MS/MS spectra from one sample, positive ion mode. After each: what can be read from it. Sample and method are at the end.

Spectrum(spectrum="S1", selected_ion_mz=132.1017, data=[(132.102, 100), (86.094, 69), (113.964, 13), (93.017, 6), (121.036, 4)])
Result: The ion is C6H14NO2+. A better scan would help confirm this. Eluted at 202 s.

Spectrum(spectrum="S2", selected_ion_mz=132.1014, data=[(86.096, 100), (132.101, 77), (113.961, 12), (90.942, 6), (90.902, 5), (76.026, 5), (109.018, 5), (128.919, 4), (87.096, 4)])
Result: C6H14NO2+; most likely C6H13NO2 as [M+H]+. No structure assigned. Likely class: Carboxylic acids and derivatives. A better scan would help confirm this. Confidence 0.91. Eluted at 203 s.
Annotated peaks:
  m/z 132.101 C6H14NO2+ (precursor)
  m/z 86.096 C5H12N+
Candidates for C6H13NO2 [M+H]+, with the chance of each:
  Isoleucine, CCC(C)C(N)C(=O)O (0.25)
  Leucine, CC(C)CC(N)C(=O)O (0.04)
  not listed (0.71)

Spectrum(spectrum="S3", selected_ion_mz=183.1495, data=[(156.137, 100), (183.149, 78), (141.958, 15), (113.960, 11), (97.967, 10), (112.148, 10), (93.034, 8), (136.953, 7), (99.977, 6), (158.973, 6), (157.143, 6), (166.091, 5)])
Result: C10H19N2O+; most likely C10H18N2O as [M+H]+. No structure assigned. Confidence 0.87. Eluted at 207 s.
Annotated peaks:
  m/z 183.149 C10H19N2O+ (precursor)
  m/z 156.137 C9H18NO+
  m/z 93.034 C6H5O+

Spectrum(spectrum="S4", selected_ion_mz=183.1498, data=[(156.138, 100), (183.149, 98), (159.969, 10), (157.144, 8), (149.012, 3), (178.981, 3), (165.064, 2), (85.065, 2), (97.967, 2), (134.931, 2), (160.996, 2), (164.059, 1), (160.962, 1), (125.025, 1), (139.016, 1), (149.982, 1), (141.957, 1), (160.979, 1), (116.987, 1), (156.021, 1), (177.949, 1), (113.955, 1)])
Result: C10H19N2O+; most likely C10H18N2O as [M+H]+. No structure assigned. A better scan would help confirm this. Confidence 0.86. Eluted at 208 s.
Annotated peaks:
  m/z 183.149 C10H19N2O+ (precursor)
  m/z 156.138 C9H18NO+

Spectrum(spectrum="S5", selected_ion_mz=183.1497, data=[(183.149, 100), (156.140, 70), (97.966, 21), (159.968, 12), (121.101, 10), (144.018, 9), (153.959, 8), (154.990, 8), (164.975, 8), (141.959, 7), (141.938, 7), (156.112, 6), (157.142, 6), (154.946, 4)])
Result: The ion is C10H19N2O+. A better scan would help confirm this. Confidence 0.94. Eluted at 213 s.
Annotated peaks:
  m/z 183.149 C10H19N2O+ (precursor)
  m/z 156.140 C9H18NO+
  m/z 121.101 C9H13+

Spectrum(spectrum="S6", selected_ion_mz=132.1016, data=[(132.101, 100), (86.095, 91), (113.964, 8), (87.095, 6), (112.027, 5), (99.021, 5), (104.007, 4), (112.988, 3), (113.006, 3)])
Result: [M+H]+ of C6H13NO2; a weak lead is Leucine, CC(C)CC(N)C(=O)O or something close to it. Likely class: Carboxylic acids and derivatives. Confidence 0.61. Eluted at 219 s.
Annotated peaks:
  m/z 132.101 C6H14NO2+ (precursor)
  m/z 86.095 C5H12N+
Candidates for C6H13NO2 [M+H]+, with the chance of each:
  Leucine, CC(C)CC(N)C(=O)O (0.61)
  Isoleucine, CCC(C)C(N)C(=O)O (0.07)
  not listed (0.32)

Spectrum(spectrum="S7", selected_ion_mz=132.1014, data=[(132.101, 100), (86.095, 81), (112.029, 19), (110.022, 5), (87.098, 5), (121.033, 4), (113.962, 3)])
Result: [M+H]+ of C6H13NO2; a weak lead is Leucine, CC(C)CC(N)C(=O)O or something close to it. Likely class: Carboxylic acids and derivatives. Confidence 0.60. Eluted at 219 s.
Annotated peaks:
  m/z 132.101 C6H14NO2+ (precursor)
  m/z 86.095 C5H12N+
Candidates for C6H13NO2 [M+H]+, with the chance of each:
  Leucine, CC(C)CC(N)C(=O)O (0.60)
  Isoleucine, CCC(C)C(N)C(=O)O (0.07)
  not listed (0.33)

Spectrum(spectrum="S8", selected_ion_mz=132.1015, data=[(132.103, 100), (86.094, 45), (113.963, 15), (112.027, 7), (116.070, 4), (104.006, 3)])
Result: The ion is C6H14NO2+. Eluted at 222 s.

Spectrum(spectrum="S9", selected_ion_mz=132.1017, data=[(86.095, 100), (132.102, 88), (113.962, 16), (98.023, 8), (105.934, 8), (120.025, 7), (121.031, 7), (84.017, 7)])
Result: C6H14NO2+; most likely C6H13NO2 as [M+H]+. No structure assigned. A better scan would help confirm this. Confidence 0.86. Eluted at 223 s.
Annotated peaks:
  m/z 132.102 C6H14NO2+ (precursor)
  m/z 86.095 C5H12N+
Candidates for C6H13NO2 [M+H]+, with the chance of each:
  Isoleucine, CCC(C)C(N)C(=O)O (0.23)
  Leucine, CC(C)CC(N)C(=O)O (0.04)
  not listed (0.73)

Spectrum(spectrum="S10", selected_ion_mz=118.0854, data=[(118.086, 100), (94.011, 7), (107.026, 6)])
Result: The ion is C5H12NO2+. Eluted at 224 s.

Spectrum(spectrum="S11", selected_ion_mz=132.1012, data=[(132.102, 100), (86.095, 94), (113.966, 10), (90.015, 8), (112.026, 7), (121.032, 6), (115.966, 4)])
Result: C6H14NO2+; most likely C6H13NO2 as [M+H]+. No structure assigned. A better scan would help confirm this. Confidence 0.79. Eluted at 228 s.
Annotated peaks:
  m/z 132.102 C6H14NO2+ (precursor)
  m/z 86.095 C5H12N+
Candidates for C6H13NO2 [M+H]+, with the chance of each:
  Leucine, CC(C)CC(N)C(=O)O (0.09)
  Isoleucine, CCC(C)C(N)C(=O)O (0.03)
  not listed (0.88)

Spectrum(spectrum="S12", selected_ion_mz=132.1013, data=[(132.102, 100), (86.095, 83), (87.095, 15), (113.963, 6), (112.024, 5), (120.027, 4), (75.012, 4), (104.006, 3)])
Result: [M+H]+ of C6H13NO2; a weak lead is Leucine, CC(C)CC(N)C(=O)O or something close to it. Likely class: Carboxylic acids and derivatives. Confidence 0.61. Eluted at 230 s.
Annotated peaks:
  m/z 132.102 C6H14NO2+ (precursor)
  m/z 86.095 C5H12N+
Candidates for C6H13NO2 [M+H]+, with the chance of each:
  Leucine, CC(C)CC(N)C(=O)O (0.61)
  Isoleucine, CCC(C)C(N)C(=O)O (0.07)
  not listed (0.32)

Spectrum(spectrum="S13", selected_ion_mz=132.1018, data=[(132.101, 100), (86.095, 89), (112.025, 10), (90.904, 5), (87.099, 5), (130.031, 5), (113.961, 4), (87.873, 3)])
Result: [M+H]+ of C6H13NO2; a weak lead is Leucine, CC(C)CC(N)C(=O)O or something close to it. Likely class: Carboxylic acids and derivatives. Confidence 0.60. Eluted at 233 s.
Annotated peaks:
  m/z 132.101 C6H14NO2+ (precursor)
  m/z 86.095 C5H12N+
Candidates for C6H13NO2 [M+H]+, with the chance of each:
  Leucine, CC(C)CC(N)C(=O)O (0.60)
  Isoleucine, CCC(C)C(N)C(=O)O (0.07)
  not listed (0.33)

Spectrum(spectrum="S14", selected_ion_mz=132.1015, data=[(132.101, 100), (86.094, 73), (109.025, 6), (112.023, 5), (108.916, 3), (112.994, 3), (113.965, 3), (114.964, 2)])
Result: Ion formula probably C6H14NO2+. Eluted at 236 s.

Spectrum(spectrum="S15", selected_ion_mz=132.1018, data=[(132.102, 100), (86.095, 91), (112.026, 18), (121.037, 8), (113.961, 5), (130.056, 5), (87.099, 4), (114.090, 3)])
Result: [M+H]+ of C6H13NO2; a weak lead is Leucine, CC(C)CC(N)C(=O)O or something close to it. Likely class: Carboxylic acids and derivatives. Confidence 0.60. Eluted at 244 s.
Annotated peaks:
  m/z 132.102 C6H14NO2+ (precursor)
  m/z 86.095 C5H12N+
Candidates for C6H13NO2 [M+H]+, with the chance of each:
  Leucine, CC(C)CC(N)C(=O)O (0.60)
  Isoleucine, CCC(C)C(N)C(=O)O (0.07)
  not listed (0.33)

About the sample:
Acquired on: maXis
Run type: blank
Data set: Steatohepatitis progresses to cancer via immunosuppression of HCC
Keywords: HCC, NAFLD, NASH
Accession: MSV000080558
